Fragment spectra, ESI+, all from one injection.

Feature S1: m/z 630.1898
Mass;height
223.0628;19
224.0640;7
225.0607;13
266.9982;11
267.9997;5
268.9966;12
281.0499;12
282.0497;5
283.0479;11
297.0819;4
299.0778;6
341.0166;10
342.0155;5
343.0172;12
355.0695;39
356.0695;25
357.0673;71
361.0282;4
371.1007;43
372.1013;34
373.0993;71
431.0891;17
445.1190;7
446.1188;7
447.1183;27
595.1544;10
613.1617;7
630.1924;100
Precursor loses NH3 to 613.1617, H2O + NH3 to 595.1544. tR 237 s.

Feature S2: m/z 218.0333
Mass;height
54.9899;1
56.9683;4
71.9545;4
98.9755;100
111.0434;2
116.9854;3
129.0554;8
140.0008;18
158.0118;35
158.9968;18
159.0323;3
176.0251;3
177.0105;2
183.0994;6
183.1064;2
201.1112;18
Likely calcium adduct ion: CaC6H12NO5+. Estimated probability 0.62. tR 265 s.

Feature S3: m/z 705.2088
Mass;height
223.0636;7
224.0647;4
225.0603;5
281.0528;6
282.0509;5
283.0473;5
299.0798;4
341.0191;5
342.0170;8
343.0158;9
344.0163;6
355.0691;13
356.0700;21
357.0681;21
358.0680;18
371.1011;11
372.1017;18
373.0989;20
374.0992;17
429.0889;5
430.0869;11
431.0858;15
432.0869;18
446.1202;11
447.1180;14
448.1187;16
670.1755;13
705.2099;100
Precursor loses H2O + NH3 to 670.1755. tR 287 s.

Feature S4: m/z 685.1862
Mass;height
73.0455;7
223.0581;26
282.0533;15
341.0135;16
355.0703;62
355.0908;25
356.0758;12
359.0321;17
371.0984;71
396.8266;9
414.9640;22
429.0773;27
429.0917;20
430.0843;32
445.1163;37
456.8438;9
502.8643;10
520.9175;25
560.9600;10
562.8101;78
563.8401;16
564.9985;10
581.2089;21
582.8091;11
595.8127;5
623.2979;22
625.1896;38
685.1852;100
Reads as siloxane background ion. A better scan would help confirm this. Estimated probability 0.93. tR 292 s.

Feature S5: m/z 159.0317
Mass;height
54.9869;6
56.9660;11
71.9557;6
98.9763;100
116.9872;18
Reads as inorganic or metal-containing ion. Estimated probability 0.80. tR 316 s.

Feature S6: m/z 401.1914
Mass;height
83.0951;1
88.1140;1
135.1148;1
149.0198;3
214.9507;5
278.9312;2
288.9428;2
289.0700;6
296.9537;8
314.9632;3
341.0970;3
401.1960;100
Tentative composition C21H30NaO6+. A better scan would help confirm this. tR 322 s.

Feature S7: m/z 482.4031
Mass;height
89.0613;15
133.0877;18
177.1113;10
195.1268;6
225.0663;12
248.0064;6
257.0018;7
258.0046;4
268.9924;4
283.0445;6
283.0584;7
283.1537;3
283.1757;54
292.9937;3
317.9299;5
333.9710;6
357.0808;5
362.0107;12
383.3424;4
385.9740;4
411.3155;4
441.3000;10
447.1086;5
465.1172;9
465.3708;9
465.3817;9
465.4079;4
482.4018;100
Ion formula C25H56NO7+; adduct and structure open. A better scan would help confirm this. tR 347 s.

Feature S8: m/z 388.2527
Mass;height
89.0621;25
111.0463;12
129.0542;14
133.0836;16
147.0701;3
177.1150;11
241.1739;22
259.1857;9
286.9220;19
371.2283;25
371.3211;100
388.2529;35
Tentative composition C16H38NO9+. This spectrum alone may not be enough to confirm it. Some main peaks are unassigned, so the spectrum may be mixed. tR 353 s.

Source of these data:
Organism: Homo sapiens
Study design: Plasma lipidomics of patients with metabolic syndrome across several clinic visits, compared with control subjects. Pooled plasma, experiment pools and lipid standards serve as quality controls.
This injection: material: lipid standards; run type: standard
Project: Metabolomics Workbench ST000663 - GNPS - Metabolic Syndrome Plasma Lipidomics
